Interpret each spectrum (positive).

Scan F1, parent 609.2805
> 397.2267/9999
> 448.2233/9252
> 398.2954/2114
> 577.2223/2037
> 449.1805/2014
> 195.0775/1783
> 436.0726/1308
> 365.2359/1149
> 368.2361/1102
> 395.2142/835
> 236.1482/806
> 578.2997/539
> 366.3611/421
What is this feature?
Tentatively Reserpine, COC(=O)C1C2CC3c4[nH]c5cc(OC)ccc5c4CCN3CC2CC(OC(=O)c2cc(OC)c(OC)c(OC)c2)C1OC (C33H40N2O9, [M+H]+). A better scan would help confirm this. Estimated probability 0.56. Retention 2867 s. Energy setting: 35.
Peak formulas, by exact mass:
- m/z 449.1805 C23H29O9+
- m/z 397.2267 C27H29N2O+
- m/z 368.2361 C27H30N+
- m/z 236.1482 C10H22NO5+
- m/z 195.0775 C9H11N2O3+
Candidates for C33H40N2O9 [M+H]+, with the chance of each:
- Reserpine, COC(=O)C1C2CC3c4[nH]c5cc(OC)ccc5c4CCN3CC2CC(OC(=O)c2cc(OC)c(OC)c(OC)c2)C1OC: 0.56
- Methoserpidine, COC(=O)C1C2CC3c4[nH]c5ccc(OC)cc5c4CCN3CC2CC(OC(=O)c2cc(OC)c(OC)c(OC)c2)C1OC: 0.14
- not listed: 0.30

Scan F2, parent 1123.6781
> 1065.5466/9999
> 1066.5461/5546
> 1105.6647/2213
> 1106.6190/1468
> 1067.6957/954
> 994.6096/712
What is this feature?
Best ion formula, uncertain: C60H92N8NaO11+. A better scan would help confirm this. Some main peaks are unassigned, so the spectrum may be mixed. Retention 2867 s. Energy setting: 35.

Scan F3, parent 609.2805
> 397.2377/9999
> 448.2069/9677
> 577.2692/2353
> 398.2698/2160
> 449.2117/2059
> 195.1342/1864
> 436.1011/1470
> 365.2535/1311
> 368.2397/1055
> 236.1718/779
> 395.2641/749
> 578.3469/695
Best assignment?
Tentatively Reserpine, COC(=O)C1C2CC3c4[nH]c5cc(OC)ccc5c4CCN3CC2CC(OC(=O)c2cc(OC)c(OC)c(OC)c2)C1OC (C33H40N2O9, [M+H]+). A better scan would help confirm this. Estimated probability 0.50. Retention 2868 s. Energy setting: 35.
Peak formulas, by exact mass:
- m/z 436.1011 C23H18NO8+
- m/z 398.2698 C25H36NO3+
- m/z 397.2377 C25H33O4+
- m/z 195.1342 C7H19N2O4+
Candidates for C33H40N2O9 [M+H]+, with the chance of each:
- Reserpine, COC(=O)C1C2CC3c4[nH]c5cc(OC)ccc5c4CCN3CC2CC(OC(=O)c2cc(OC)c(OC)c(OC)c2)C1OC: 0.50
- Methoserpidine, COC(=O)C1C2CC3c4[nH]c5ccc(OC)cc5c4CCN3CC2CC(OC(=O)c2cc(OC)c(OC)c(OC)c2)C1OC: 0.09
- not listed: 0.41

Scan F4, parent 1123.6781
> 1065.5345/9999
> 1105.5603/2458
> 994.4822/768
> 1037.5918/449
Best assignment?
Best ion formula, uncertain: C60H92N8NaO11+. A better scan would help confirm this. Some main peaks are unassigned, so the spectrum may be mixed. Retention 2868 s. Energy setting: 35.

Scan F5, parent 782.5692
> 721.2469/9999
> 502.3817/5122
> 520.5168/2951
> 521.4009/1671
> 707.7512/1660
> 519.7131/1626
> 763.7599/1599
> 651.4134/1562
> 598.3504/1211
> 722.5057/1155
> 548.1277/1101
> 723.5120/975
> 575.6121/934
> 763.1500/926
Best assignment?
Best ion formula, uncertain: C44H81NO8P+. Some main peaks are unassigned, so the spectrum may be mixed. Retention 2870 s. Energy setting: 35.

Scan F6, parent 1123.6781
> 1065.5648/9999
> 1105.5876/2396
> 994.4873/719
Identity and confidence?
Best ion formula, uncertain: C60H92N8NaO11+. A better scan would help confirm this. Some main peaks are unassigned, so the spectrum may be mixed. Retention 2870 s. Energy setting: 35.

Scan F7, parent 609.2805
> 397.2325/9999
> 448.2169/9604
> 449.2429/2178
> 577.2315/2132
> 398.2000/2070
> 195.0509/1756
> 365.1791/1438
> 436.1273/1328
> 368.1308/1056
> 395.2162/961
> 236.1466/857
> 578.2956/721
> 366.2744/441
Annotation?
Tentatively Reserpine, COC(=O)C1C2CC3c4[nH]c5cc(OC)ccc5c4CCN3CC2CC(OC(=O)c2cc(OC)c(OC)c(OC)c2)C1OC (C33H40N2O9, [M+H]+). A better scan would help confirm this. Estimated probability 0.51. Retention 2871 s. Energy setting: 35.
Peak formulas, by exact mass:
- m/z 449.2429 C27H33N2O4+
- m/z 397.2325 C20H33N2O6+
- m/z 395.2162 C20H31N2O6+
- m/z 368.1308 C17H22NO8+
- m/z 365.1791 C16H29O9+
- m/z 195.0509 C6H11O7+
Candidates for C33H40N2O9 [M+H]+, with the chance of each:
- Reserpine, COC(=O)C1C2CC3c4[nH]c5cc(OC)ccc5c4CCN3CC2CC(OC(=O)c2cc(OC)c(OC)c(OC)c2)C1OC: 0.51
- Methoserpidine, COC(=O)C1C2CC3c4[nH]c5ccc(OC)cc5c4CCN3CC2CC(OC(=O)c2cc(OC)c(OC)c(OC)c2)C1OC: 0.09
- not listed: 0.40

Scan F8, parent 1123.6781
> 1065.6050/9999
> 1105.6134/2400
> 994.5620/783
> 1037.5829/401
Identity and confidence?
Tentatively Aureobasidin A, CCC(C)C1NC(=O)C2CCCN2C(=O)C(Cc2ccccc2)N(C)C(=O)C(Cc2ccccc2)NC(=O)C(C(C)C)N(C)C(=O)C(C(C)CC)OC(=O)C(C(C)(C)O)N(C)C(=O)C(CC(C)C)NC(=O)C(C(C)C)N(C)C1=O or a related isomer (C60H92N8O11, [M+Na]+). A better scan would help confirm this. Estimated probability 0.68. Retention 2871 s. Energy setting: 35.
Peak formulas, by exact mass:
- m/z 1065.6050 C56H82N8NaO11+
Candidates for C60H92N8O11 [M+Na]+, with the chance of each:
- Aureobasidin A, CCC(C)C1NC(=O)C2CCCN2C(=O)C(Cc2ccccc2)N(C)C(=O)C(Cc2ccccc2)NC(=O)C(C(C)C)N(C)C(=O)C(C(C)CC)OC(=O)C(C(C)(C)O)N(C)C(=O)C(CC(C)C)NC(=O)C(C(C)C)N(C)C1=O: 0.68
- not listed: 0.32

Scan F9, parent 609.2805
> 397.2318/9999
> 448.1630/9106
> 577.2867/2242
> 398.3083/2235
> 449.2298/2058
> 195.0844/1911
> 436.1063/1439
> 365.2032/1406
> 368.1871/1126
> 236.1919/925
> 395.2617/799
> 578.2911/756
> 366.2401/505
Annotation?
Tentatively Reserpine, COC(=O)C1C2CC3c4[nH]c5cc(OC)ccc5c4CCN3CC2CC(OC(=O)c2cc(OC)c(OC)c(OC)c2)C1OC (C33H40N2O9, [M+H]+). A better scan would help confirm this. Estimated probability 0.52. Retention 2872 s. Energy setting: 35.
Peak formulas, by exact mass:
- m/z 436.1063 C23H18NO8+
- m/z 397.2318 C20H33N2O6+
- m/z 368.1871 C22H26NO4+
- m/z 365.2032 C26H25N2+
- m/z 195.0844 C7H15O6+
Candidates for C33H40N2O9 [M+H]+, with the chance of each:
- Reserpine, COC(=O)C1C2CC3c4[nH]c5cc(OC)ccc5c4CCN3CC2CC(OC(=O)c2cc(OC)c(OC)c(OC)c2)C1OC: 0.52
- Methoserpidine, COC(=O)C1C2CC3c4[nH]c5ccc(OC)cc5c4CCN3CC2CC(OC(=O)c2cc(OC)c(OC)c(OC)c2)C1OC: 0.10
- not listed: 0.38

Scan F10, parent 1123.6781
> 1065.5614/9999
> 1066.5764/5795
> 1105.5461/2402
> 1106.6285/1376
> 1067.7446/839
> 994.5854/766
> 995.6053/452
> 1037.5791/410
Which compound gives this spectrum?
Best ion formula, uncertain: C60H92N8NaO11+. A better scan would help confirm this. Some main peaks are unassigned, so the spectrum may be mixed. Retention 2873 s. Energy setting: 35.

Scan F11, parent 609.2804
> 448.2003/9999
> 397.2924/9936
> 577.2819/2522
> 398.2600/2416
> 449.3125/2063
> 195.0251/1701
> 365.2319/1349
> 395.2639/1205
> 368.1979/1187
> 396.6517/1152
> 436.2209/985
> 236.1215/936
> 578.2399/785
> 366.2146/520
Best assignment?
Tentatively Reserpine, COC(=O)C1C2CC3c4[nH]c5cc(OC)ccc5c4CCN3CC2CC(OC(=O)c2cc(OC)c(OC)c(OC)c2)C1OC (C33H40N2O9, [M+H]+). A better scan would help confirm this. Estimated probability 0.51. Retention 2874 s. Energy setting: 35.
Peak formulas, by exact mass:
- m/z 578.2399 C32H36NO9+
- m/z 397.2924 C30H37+
- m/z 195.0251 C4H7N2O7+
Candidates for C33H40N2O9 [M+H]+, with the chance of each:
- Reserpine, COC(=O)C1C2CC3c4[nH]c5cc(OC)ccc5c4CCN3CC2CC(OC(=O)c2cc(OC)c(OC)c(OC)c2)C1OC: 0.51
- Methoserpidine, COC(=O)C1C2CC3c4[nH]c5ccc(OC)cc5c4CCN3CC2CC(OC(=O)c2cc(OC)c(OC)c(OC)c2)C1OC: 0.21
- not listed: 0.28

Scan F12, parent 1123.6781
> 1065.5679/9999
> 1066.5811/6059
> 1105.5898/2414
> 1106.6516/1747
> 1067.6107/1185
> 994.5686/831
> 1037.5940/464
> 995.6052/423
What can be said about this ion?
Best ion formula, uncertain: C60H92N8NaO11+. A better scan would help confirm this. Some main peaks are unassigned, so the spectrum may be mixed. Retention 2874 s. Energy setting: 35.

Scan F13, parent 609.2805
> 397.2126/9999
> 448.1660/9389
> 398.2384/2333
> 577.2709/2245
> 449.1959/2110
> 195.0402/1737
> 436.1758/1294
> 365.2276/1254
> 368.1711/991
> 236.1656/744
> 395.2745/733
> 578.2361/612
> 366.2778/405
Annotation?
Tentatively Reserpine, COC(=O)C1C2CC3c4[nH]c5cc(OC)ccc5c4CCN3CC2CC(OC(=O)c2cc(OC)c(OC)c(OC)c2)C1OC (C33H40N2O9, [M+H]+). Estimated probability 0.56. Retention 2875 s. Energy setting: 35.
Peak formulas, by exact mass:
- m/z 578.2361 C32H36NO9+
- m/z 436.1758 C25H26NO6+
- m/z 395.2745 C30H35+
- m/z 368.1711 C18H26NO7+
- m/z 366.2778 C25H36NO+
- m/z 236.1656 C14H22NO2+
- m/z 195.0402 C8H7N2O4+
Candidates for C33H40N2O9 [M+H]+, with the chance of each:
- Reserpine, COC(=O)C1C2CC3c4[nH]c5cc(OC)ccc5c4CCN3CC2CC(OC(=O)c2cc(OC)c(OC)c(OC)c2)C1OC: 0.56
- Methoserpidine, COC(=O)C1C2CC3c4[nH]c5ccc(OC)cc5c4CCN3CC2CC(OC(=O)c2cc(OC)c(OC)c(OC)c2)C1OC: 0.06
- not listed: 0.38

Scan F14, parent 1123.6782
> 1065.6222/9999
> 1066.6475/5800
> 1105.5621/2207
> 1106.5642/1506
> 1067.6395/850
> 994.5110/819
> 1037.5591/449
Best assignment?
Tentatively Aureobasidin A, CCC(C)C1NC(=O)C2CCCN2C(=O)C(Cc2ccccc2)N(C)C(=O)C(Cc2ccccc2)NC(=O)C(C(C)C)N(C)C(=O)C(C(C)CC)OC(=O)C(C(C)(C)O)N(C)C(=O)C(CC(C)C)NC(=O)C(C(C)C)N(C)C1=O or a related isomer (C60H92N8O11, [M+Na]+). Estimated probability 0.54. Retention 2876 s. Energy setting: 35.
Peak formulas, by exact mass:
- m/z 1065.6222 C58H86N6NaO11+
- m/z 1037.5591 C54H78N8NaO11+
Candidates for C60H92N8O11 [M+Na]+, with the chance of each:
- Aureobasidin A, CCC(C)C1NC(=O)C2CCCN2C(=O)C(Cc2ccccc2)N(C)C(=O)C(Cc2ccccc2)NC(=O)C(C(C)C)N(C)C(=O)C(C(C)CC)OC(=O)C(C(C)(C)O)N(C)C(=O)C(CC(C)C)NC(=O)C(C(C)C)N(C)C1=O: 0.54
- not listed: 0.46

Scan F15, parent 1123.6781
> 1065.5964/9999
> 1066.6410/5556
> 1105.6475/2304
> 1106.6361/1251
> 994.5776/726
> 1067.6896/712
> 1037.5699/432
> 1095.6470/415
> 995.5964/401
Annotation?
Tentatively Aureobasidin A, CCC(C)C1NC(=O)C2CCCN2C(=O)C(Cc2ccccc2)N(C)C(=O)C(Cc2ccccc2)NC(=O)C(C(C)C)N(C)C(=O)C(C(C)CC)OC(=O)C(C(C)(C)O)N(C)C(=O)C(CC(C)C)NC(=O)C(C(C)C)N(C)C1=O or a related isomer (C60H92N8O11, [M+Na]+). Estimated probability 0.60. Retention 2877 s. Energy setting: 35.
Peak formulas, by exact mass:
- m/z 1095.6470 C58H88N8NaO11+
- m/z 1066.6410 C59H89N5NaO11+
- m/z 1065.5964 C56H82N8NaO11+
- m/z 1037.5699 C54H78N8NaO11+
Candidates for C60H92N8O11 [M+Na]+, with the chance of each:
- Aureobasidin A, CCC(C)C1NC(=O)C2CCCN2C(=O)C(Cc2ccccc2)N(C)C(=O)C(Cc2ccccc2)NC(=O)C(C(C)C)N(C)C(=O)C(C(C)CC)OC(=O)C(C(C)(C)O)N(C)C(=O)C(CC(C)C)NC(=O)C(C(C)C)N(C)C1=O: 0.32
- not listed: 0.68

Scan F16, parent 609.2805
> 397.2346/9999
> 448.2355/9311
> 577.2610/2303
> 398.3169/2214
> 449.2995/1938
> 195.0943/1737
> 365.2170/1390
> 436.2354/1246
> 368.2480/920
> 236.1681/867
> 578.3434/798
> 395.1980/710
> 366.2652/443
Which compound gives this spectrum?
Tentatively Reserpine, COC(=O)C1C2CC3c4[nH]c5cc(OC)ccc5c4CCN3CC2CC(OC(=O)c2cc(OC)c(OC)c(OC)c2)C1OC (C33H40N2O9, [M+H]+). A better scan would help confirm this. Estimated probability 0.51. Retention 2878 s. Energy setting: 35.
Peak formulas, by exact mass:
- m/z 436.2354 C23H34NO7+
- m/z 365.2170 C17H33O8+
Candidates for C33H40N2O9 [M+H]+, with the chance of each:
- Reserpine, COC(=O)C1C2CC3c4[nH]c5cc(OC)ccc5c4CCN3CC2CC(OC(=O)c2cc(OC)c(OC)c(OC)c2)C1OC: 0.51
- Methoserpidine, COC(=O)C1C2CC3c4[nH]c5ccc(OC)cc5c4CCN3CC2CC(OC(=O)c2cc(OC)c(OC)c(OC)c2)C1OC: 0.09
- not listed: 0.40

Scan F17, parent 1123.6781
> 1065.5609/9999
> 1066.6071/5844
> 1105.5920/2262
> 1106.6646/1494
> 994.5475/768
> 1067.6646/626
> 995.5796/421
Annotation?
Best ion formula, uncertain: C60H92N8NaO11+. A better scan would help confirm this. Some main peaks are unassigned, so the spectrum may be mixed. Retention 2879 s. Energy setting: 35.

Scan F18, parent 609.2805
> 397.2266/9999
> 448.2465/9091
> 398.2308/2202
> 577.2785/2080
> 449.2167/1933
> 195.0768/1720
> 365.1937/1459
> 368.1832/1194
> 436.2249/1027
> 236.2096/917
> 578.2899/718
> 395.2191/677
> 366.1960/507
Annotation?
Tentatively Reserpine, COC(=O)C1C2CC3c4[nH]c5cc(OC)ccc5c4CCN3CC2CC(OC(=O)c2cc(OC)c(OC)c(OC)c2)C1OC (C33H40N2O9, [M+H]+). A better scan would help confirm this. Estimated probability 0.51. Retention 2880 s. Energy setting: 35.
Peak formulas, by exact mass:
- m/z 449.2167 C24H33O8+
- m/z 448.2465 C28H34NO4+
- m/z 436.2249 C30H30NO2+
- m/z 397.2266 C27H29N2O+
- m/z 195.0768 C9H11N2O3+
Candidates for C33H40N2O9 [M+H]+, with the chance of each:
- Reserpine, COC(=O)C1C2CC3c4[nH]c5cc(OC)ccc5c4CCN3CC2CC(OC(=O)c2cc(OC)c(OC)c(OC)c2)C1OC: 0.51
- Methoserpidine, COC(=O)C1C2CC3c4[nH]c5ccc(OC)cc5c4CCN3CC2CC(OC(=O)c2cc(OC)c(OC)c(OC)c2)C1OC: 0.14
- not listed: 0.35

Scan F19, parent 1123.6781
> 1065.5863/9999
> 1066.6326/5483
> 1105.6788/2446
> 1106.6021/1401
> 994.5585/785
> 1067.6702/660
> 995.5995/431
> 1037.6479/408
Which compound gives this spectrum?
Best ion formula, uncertain: C60H92N8NaO11+. A better scan would help confirm this. Some main peaks are unassigned, so the spectrum may be mixed. Retention 2880 s. Energy setting: 35.

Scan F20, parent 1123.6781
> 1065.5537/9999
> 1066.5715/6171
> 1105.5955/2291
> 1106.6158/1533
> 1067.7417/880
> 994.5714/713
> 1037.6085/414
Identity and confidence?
Best ion formula, uncertain: C60H92N8NaO11+. A better scan would help confirm this. Some main peaks are unassigned, so the spectrum may be mixed. Retention 2882 s. Energy setting: 35.

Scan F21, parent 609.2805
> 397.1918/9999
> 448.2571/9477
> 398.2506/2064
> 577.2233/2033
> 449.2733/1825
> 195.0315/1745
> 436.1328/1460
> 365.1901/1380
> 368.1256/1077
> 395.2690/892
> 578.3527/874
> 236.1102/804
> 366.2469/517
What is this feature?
Tentatively Reserpine, COC(=O)C1C2CC3c4[nH]c5cc(OC)ccc5c4CCN3CC2CC(OC(=O)c2cc(OC)c(OC)c(OC)c2)C1OC (C33H40N2O9, [M+H]+). A better scan would help confirm this. Estimated probability 0.51. Retention 2883 s. Energy setting: 35.
Peak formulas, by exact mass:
- m/z 395.2690 C25H35N2O2+
Candidates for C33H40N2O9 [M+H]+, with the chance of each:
- Reserpine, COC(=O)C1C2CC3c4[nH]c5cc(OC)ccc5c4CCN3CC2CC(OC(=O)c2cc(OC)c(OC)c(OC)c2)C1OC: 0.51
- Methoserpidine, COC(=O)C1C2CC3c4[nH]c5ccc(OC)cc5c4CCN3CC2CC(OC(=O)c2cc(OC)c(OC)c(OC)c2)C1OC: 0.14
- not listed: 0.35

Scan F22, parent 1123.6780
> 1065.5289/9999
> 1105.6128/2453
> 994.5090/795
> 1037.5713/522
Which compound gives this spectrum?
Best ion formula, uncertain: C60H92N8NaO11+. A better scan would help confirm this. Some main peaks are unassigned, so the spectrum may be mixed. Retention 2883 s. Energy setting: 35.

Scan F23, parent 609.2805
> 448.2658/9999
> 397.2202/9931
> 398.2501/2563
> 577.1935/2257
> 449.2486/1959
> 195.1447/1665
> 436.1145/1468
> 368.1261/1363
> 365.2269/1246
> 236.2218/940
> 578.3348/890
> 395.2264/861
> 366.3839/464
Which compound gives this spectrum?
Tentatively Reserpine, COC(=O)C1C2CC3c4[nH]c5cc(OC)ccc5c4CCN3CC2CC(OC(=O)c2cc(OC)c(OC)c(OC)c2)C1OC (C33H40N2O9, [M+H]+). A better scan would help confirm this. Estimated probability 0.51. Retention 2884 s. Energy setting: 35.
Candidates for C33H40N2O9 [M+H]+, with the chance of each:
- Reserpine, COC(=O)C1C2CC3c4[nH]c5cc(OC)ccc5c4CCN3CC2CC(OC(=O)c2cc(OC)c(OC)c(OC)c2)C1OC: 0.51
- Methoserpidine, COC(=O)C1C2CC3c4[nH]c5ccc(OC)cc5c4CCN3CC2CC(OC(=O)c2cc(OC)c(OC)c(OC)c2)C1OC: 0.15
- not listed: 0.34

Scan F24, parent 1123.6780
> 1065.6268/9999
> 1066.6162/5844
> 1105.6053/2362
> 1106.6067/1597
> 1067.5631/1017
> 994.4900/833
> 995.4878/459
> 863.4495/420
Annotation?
Tentatively Aureobasidin A, CCC(C)C1NC(=O)C2CCCN2C(=O)C(Cc2ccccc2)N(C)C(=O)C(Cc2ccccc2)NC(=O)C(C(C)C)N(C)C(=O)C(C(C)CC)OC(=O)C(C(C)(C)O)N(C)C(=O)C(CC(C)C)NC(=O)C(C(C)C)N(C)C1=O or a related isomer (C60H92N8O11, [M+Na]+). A better scan would help confirm this. Estimated probability 0.68. Retention 2885 s. Energy setting: 35.
Peak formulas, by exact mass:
- m/z 1066.6162 C57H85N7NaO11+
Candidates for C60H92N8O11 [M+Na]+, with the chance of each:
- Aureobasidin A, CCC(C)C1NC(=O)C2CCCN2C(=O)C(Cc2ccccc2)N(C)C(=O)C(Cc2ccccc2)NC(=O)C(C(C)C)N(C)C(=O)C(C(C)CC)OC(=O)C(C(C)(C)O)N(C)C(=O)C(CC(C)C)NC(=O)C(C(C)C)N(C)C1=O: 0.68
- not listed: 0.32

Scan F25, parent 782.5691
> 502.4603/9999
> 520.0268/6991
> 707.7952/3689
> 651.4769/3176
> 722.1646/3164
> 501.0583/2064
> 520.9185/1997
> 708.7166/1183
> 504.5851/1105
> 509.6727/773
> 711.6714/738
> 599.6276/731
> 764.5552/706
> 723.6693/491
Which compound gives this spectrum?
Best ion formula, uncertain: C44H81NO8P+. Some main peaks are unassigned, so the spectrum may be mixed. Retention 2885 s. Energy setting: 35.

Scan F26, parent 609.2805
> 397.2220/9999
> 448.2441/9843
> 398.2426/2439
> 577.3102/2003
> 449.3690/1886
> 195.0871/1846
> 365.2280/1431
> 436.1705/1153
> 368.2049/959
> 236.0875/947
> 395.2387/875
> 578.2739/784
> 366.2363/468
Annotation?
Tentatively Reserpine, COC(=O)C1C2CC3c4[nH]c5cc(OC)ccc5c4CCN3CC2CC(OC(=O)c2cc(OC)c(OC)c(OC)c2)C1OC (C33H40N2O9, [M+H]+). A better scan would help confirm this. Estimated probability 0.51. Retention 2886 s. Energy setting: 35.
Peak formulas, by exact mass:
- m/z 368.2049 C19H30NO6+
- m/z 195.0871 C7H15O6+
Candidates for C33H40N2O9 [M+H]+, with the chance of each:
- Reserpine, COC(=O)C1C2CC3c4[nH]c5cc(OC)ccc5c4CCN3CC2CC(OC(=O)c2cc(OC)c(OC)c(OC)c2)C1OC: 0.51
- Methoserpidine, COC(=O)C1C2CC3c4[nH]c5ccc(OC)cc5c4CCN3CC2CC(OC(=O)c2cc(OC)c(OC)c(OC)c2)C1OC: 0.14
- not listed: 0.35

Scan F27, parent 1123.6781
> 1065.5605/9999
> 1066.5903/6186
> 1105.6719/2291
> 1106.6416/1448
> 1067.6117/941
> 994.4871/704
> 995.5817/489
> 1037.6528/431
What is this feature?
Best ion formula, uncertain: C60H92N8NaO11+. A better scan would help confirm this. Some main peaks are unassigned, so the spectrum may be mixed. Retention 2886 s. Energy setting: 35.

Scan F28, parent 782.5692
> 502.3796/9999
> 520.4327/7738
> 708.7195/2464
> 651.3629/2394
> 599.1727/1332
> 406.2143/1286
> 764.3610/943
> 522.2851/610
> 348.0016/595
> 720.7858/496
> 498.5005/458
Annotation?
Best ion formula, uncertain: C44H81NO8P+. A better scan would help confirm this. Retention 2886 s. Energy setting: 35.

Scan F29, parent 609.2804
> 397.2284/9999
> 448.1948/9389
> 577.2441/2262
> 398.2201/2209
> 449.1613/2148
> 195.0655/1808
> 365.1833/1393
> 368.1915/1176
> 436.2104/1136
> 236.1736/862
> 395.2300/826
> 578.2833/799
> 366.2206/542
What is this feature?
Tentatively Reserpine, COC(=O)C1C2CC3c4[nH]c5cc(OC)ccc5c4CCN3CC2CC(OC(=O)c2cc(OC)c(OC)c(OC)c2)C1OC (C33H40N2O9, [M+H]+). Estimated probability 0.56. Retention 2887 s. Energy setting: 35.
Peak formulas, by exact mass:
- m/z 449.1613 C26H25O7+
- m/z 436.2104 C26H30NO5+
- m/z 397.2284 C27H29N2O+
- m/z 368.1915 C15H30NO9+
- m/z 366.2206 C27H28N+
- m/z 195.0655 C10H11O4+
Candidates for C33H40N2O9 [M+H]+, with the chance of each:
- Reserpine, COC(=O)C1C2CC3c4[nH]c5cc(OC)ccc5c4CCN3CC2CC(OC(=O)c2cc(OC)c(OC)c(OC)c2)C1OC: 0.56
- Methoserpidine, COC(=O)C1C2CC3c4[nH]c5ccc(OC)cc5c4CCN3CC2CC(OC(=O)c2cc(OC)c(OC)c(OC)c2)C1OC: 0.25
- not listed: 0.19

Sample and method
Species named by the depositors: Cucurbita maxima
Instrument: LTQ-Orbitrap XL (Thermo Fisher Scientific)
This injection: isolate: KDRI2022_SE67_CM0001; organism: Cucurbita maxima; treatment: raw; tissue: fruit
Project: LC-MS analysis of boiled squash
